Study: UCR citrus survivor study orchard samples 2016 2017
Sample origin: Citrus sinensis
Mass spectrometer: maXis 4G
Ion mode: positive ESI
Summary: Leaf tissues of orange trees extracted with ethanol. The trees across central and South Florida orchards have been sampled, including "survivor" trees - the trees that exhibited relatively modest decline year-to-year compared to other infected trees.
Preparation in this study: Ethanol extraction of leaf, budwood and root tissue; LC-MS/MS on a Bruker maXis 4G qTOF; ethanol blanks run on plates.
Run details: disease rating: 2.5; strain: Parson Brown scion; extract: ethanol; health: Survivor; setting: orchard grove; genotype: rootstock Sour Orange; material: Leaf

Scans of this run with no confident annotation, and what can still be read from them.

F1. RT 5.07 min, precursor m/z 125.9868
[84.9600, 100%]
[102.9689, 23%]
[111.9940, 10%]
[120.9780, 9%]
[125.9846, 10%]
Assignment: Reads as calcium adduct ion (CaC3H4NO2+).

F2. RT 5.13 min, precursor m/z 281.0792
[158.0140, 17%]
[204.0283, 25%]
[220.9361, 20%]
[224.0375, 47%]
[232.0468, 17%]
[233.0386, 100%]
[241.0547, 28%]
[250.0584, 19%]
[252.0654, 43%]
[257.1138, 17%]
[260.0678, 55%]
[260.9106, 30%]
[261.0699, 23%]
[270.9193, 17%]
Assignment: Best ion formula, uncertain: C15H14NaO4+. This ion alone may not settle the call. Some main peaks are unassigned, so the spectrum may be mixed.

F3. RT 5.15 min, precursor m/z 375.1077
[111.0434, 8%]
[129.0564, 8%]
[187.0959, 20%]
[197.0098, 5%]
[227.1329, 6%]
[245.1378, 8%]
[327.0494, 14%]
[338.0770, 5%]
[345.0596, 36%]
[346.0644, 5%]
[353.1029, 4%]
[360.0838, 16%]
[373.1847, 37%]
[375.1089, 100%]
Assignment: Likely formula C19H18O8 ([M+H]+, ion C19H19O8+).

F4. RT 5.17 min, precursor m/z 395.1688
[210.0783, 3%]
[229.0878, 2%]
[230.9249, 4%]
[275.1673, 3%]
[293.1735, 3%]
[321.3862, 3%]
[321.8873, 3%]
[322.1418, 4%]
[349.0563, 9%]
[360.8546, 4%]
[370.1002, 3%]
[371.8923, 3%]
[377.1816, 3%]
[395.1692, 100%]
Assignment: The ion is C18H28NaO8+. This ion alone may not settle the call.

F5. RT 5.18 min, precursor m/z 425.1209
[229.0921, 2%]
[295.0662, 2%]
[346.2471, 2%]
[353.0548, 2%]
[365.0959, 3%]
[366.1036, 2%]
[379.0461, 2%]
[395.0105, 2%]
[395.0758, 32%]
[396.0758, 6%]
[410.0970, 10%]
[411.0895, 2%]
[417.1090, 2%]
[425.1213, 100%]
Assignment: Likely formula C21H22O8 ([M+Na]+, ion C21H22NaO8+). Class: Flavonoids.
Assigned peaks: 365.0959 C19H18NaO6+; 395.0758 C19H16NaO8+; 425.1213 C21H22NaO8+ (precursor)

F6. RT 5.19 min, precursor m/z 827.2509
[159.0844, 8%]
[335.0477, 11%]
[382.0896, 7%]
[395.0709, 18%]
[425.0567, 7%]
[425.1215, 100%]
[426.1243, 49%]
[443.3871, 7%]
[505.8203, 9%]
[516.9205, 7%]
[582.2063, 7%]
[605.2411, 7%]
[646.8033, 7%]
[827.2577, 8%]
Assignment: Best ion formula, uncertain: C42H44NaO16+. This ion alone may not settle the call.

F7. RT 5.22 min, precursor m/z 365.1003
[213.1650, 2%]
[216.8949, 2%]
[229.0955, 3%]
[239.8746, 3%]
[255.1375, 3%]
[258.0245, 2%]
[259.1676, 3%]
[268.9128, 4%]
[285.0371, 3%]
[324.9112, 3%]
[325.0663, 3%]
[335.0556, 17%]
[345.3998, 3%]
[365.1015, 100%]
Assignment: The ion is C19H18NaO6+. This scan alone may not settle the call.

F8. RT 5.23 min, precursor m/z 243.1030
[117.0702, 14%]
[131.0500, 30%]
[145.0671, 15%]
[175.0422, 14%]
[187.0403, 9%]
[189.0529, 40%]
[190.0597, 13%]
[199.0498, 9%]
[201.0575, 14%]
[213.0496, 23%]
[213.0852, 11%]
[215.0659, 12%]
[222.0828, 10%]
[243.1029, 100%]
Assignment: Best ion formula, uncertain: C15H15O3+.

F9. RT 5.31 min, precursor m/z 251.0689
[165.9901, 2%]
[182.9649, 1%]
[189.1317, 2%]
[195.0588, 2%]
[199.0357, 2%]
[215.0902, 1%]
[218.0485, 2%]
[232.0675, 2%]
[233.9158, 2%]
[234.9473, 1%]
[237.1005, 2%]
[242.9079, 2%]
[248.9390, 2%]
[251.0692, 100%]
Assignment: Best ion formula, uncertain: C14H12NaO3+. This scan alone may not settle the call.

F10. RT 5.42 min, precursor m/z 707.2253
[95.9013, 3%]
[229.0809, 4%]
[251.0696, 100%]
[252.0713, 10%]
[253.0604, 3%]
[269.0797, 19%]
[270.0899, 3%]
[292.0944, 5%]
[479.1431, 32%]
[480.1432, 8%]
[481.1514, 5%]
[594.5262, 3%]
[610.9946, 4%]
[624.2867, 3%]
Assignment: Best ion formula, uncertain: C42H36NaO9+.

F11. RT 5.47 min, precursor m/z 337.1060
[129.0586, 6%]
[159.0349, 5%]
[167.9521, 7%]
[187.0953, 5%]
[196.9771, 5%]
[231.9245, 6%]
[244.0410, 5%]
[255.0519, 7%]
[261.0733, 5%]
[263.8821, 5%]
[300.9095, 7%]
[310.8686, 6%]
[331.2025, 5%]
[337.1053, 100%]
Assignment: Best ion formula, uncertain: C18H18NaO5+. This ion alone may not settle the call.

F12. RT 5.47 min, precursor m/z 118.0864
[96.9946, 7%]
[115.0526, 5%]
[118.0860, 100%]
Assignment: Best ion formula, uncertain: C5H12NO2+.

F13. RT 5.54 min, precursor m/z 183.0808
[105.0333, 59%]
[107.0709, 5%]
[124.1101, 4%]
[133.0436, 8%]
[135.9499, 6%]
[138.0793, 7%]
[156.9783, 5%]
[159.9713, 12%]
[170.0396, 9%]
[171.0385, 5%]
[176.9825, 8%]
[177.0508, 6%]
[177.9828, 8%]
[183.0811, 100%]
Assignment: [M+H]+ of C13H10O; a weak lead is Benzophenone, O=C(c1ccccc1)c1ccccc1 or something close to it.
Ranked candidates for C13H10O [M+H]+: Benzophenone, O=C(c1ccccc1)c1ccccc1: 44%; Atractylodin, CC=CC#CC#CC=Cc1ccco1: 3%; something else: 53%
Assigned peaks: 105.0333 C7H5O+; 183.0811 C13H11O+ (precursor)

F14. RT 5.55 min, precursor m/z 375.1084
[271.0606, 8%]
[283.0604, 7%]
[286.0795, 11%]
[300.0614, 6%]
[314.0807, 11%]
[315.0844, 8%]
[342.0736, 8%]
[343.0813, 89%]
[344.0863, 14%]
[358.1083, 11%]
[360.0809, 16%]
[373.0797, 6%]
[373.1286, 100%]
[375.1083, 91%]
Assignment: Likely formula C19H18O8 ([M+H]+, ion C19H19O8+).

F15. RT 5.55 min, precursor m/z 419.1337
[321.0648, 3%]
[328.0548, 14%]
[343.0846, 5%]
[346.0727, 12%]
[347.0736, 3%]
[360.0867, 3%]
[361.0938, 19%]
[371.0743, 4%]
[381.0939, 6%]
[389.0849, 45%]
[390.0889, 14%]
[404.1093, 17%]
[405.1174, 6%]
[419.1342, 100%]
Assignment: [M+H]+ of C21H22O9; a weak lead is 7-Hydroxy-3,3',4',5,6,8-hexamethoxyflavone, COc1ccc(-c2oc3c(OC)c(O)c(OC)c(OC)c3c(=O)c2OC)cc1OC or something close to it.
Ranked candidates for C21H22O9 [M+H]+: COc1ccc(-c2oc3c(OC)c(OC)c(OC)c(O)c3c(=O)c2OC)cc1OC: 30%; Natsudaidain, COc1ccc(-c2oc3c(OC)c(OC)c(OC)c(OC)c3c(=O)c2O)cc1OC: 7%; 7-Hydroxy-3,3',4',5,6,8-hexamethoxyflavone, COc1ccc(-c2oc3c(OC)c(O)c(OC)c(OC)c3c(=O)c2OC)cc1OC: 5%; Gardenin A, COc1cc(-c2cc(=O)c3c(O)c(OC)c(OC)c(OC)c3o2)cc(OC)c1OC: 3%; something else: 55%
Assigned peaks: 361.0938 C18H17O8+; 371.0743 C19H15O8+; 389.0849 C19H17O9+; 405.1174 C20H21O9+; 419.1342 C21H23O9+ (precursor)

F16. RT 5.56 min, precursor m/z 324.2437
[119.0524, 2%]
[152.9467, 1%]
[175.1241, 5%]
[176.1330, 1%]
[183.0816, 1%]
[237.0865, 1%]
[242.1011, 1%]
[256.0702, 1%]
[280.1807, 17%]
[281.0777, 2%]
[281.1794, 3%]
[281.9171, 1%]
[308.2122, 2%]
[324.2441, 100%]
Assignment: [M+H]+ of C21H29N3, probably 4-[4-(diethylamino)benzenecarboximidoyl]-N,N-diethylaniline, CCN(CC)c1ccc(C(=N)c2ccc(N(CC)CC)cc2)cc1.
Ranked candidates for C21H29N3 [M+H]+: 4-[4-(diethylamino)benzenecarboximidoyl]-N,N-diethylaniline, CCN(CC)c1ccc(C(=N)c2ccc(N(CC)CC)cc2)cc1: 71%; something else: 29%
Assigned peaks: 175.1241 C11H15N2+; 280.1807 C18H22N3+; 308.2122 C20H26N3+; 324.2441 C21H30N3+ (precursor)

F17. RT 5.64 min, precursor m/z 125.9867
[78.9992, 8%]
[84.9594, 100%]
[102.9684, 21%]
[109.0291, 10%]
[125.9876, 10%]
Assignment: Likely inorganic or metal-containing ion.

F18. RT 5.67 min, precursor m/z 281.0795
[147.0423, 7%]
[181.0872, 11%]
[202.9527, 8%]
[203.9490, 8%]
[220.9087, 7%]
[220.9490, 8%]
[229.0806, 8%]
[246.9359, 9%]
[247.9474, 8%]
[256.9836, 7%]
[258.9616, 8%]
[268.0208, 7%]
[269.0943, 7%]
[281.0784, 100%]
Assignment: Best ion formula, uncertain: C15H14NaO4+. This scan alone may not settle the call.

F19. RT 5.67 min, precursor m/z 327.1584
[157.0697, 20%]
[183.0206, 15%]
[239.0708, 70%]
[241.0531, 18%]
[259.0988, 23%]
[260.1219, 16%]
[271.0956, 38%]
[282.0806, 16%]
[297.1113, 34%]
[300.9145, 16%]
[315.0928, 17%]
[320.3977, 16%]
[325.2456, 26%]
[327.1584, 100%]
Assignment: Best ion formula, uncertain: C20H23O4+.

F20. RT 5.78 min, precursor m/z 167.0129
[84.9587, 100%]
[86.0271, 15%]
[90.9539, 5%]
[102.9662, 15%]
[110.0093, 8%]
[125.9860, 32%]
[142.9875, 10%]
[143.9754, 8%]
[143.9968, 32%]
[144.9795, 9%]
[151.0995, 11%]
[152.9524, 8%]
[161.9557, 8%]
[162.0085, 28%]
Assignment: Likely inorganic or metal-containing ion.

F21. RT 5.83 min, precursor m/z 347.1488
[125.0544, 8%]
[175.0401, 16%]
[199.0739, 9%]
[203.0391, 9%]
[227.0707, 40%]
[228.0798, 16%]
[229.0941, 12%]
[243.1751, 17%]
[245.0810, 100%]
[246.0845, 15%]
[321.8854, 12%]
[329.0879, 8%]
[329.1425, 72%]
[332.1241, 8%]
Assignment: Likely formula C19H22O6 ([M+H]+, ion C19H23O6+).
Ranked candidates for C19H22O6 [M+H]+: CC(C)CC(=O)OC1C(O)c2c(ccc3ccc(=O)oc23)OC1(C)C: 20%; CCC(C)C(=O)OC1C(O)c2c(ccc3ccc(=O)oc23)OC1(C)C: 3%; something else: 77%
Assigned peaks: 175.0401 C10H7O3+; 199.0739 C13H11O2+; 227.0707 C14H11O3+; 245.0810 C14H13O4+

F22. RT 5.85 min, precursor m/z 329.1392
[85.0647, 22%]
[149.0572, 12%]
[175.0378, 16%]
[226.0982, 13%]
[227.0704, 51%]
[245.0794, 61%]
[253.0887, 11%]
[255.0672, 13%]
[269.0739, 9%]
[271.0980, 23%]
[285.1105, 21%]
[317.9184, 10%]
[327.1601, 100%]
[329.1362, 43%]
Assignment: Likely formula C19H20O5 ([M+H]+, ion C19H21O5+).
Ranked candidates for C19H22O6 [M+H-H2O]+: CC(C)CC(=O)OC1C(O)c2c(ccc3ccc(=O)oc23)OC1(C)C: 9%; CC(C)CC(=O)OC1c2c(ccc3ccc(=O)oc23)OC(C)(C)C1O: 5%; CC1(C)Oc2ccc3ccc(=O)oc3c2C(O)C1OC1CCCCO1: 5%; something else: 81%
Assigned peaks: 85.0647 C5H9O+; 175.0378 C10H7O3+; 227.0704 C14H11O3+; 245.0794 C14H13O4+; 271.0980 C16H15O4+; 285.1105 C17H17O4+; 329.1362 C19H21O5+ (precursor)

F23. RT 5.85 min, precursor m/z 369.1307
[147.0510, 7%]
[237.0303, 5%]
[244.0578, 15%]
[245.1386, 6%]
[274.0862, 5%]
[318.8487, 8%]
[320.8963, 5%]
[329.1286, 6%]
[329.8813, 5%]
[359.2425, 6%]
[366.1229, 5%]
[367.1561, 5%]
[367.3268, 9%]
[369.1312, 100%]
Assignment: Best ion formula, uncertain: C19H22NaO6+. This scan alone may not settle the call.

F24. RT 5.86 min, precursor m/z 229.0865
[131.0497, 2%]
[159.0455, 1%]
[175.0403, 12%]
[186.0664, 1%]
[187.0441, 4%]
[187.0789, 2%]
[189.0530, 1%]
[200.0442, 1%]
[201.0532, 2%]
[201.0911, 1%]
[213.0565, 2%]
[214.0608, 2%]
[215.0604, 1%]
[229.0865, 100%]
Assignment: Likely formula C14H12O3 ([M+H]+, ion C14H13O3+). This scan alone may not settle the call.
Ranked candidates for C14H12O3 [M+H]+: Seselin, CC1(C)C=Cc2c(ccc3ccc(=O)oc23)O1: 8%; angenomalin, C=C(C)C1Cc2c(ccc3ccc(=O)oc23)O1: 7%; something else: 85%
Assigned peaks: 131.0497 C9H7O+; 175.0403 C10H7O3+; 189.0530 C11H9O3+; 201.0532 C12H9O3+; 201.0911 C13H13O2+; 229.0865 C14H13O3+ (precursor)

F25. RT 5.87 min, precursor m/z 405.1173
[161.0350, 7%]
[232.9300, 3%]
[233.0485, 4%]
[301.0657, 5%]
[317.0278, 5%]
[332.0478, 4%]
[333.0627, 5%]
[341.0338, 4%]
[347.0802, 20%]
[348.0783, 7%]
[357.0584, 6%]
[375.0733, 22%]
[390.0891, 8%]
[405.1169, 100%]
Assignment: Likely formula C20H20O9 ([M+H]+, ion C20H21O9+).

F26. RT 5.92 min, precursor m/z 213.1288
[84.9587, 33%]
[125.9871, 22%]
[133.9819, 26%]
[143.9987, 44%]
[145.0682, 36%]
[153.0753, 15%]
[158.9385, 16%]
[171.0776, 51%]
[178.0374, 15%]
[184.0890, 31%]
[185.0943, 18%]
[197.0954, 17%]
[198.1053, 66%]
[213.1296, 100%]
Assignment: Unassigned.

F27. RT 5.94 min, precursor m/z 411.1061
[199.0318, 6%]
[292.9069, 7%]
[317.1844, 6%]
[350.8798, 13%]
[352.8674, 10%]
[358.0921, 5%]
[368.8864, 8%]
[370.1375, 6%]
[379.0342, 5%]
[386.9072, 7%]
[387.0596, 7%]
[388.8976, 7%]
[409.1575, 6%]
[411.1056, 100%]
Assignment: Best ion formula, uncertain: C20H20NaO8+. This scan alone may not settle the call.

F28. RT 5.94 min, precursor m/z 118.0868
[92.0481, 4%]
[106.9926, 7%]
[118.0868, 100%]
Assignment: Best ion formula, uncertain: C5H12NO2+. This scan alone may not settle the call.

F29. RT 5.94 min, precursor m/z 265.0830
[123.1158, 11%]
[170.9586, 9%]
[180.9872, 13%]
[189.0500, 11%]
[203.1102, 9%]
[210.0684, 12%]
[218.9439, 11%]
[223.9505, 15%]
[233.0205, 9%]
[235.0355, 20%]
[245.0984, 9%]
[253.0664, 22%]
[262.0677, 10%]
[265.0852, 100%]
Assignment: The ion is C15H14NaO3+. This ion alone may not settle the call.
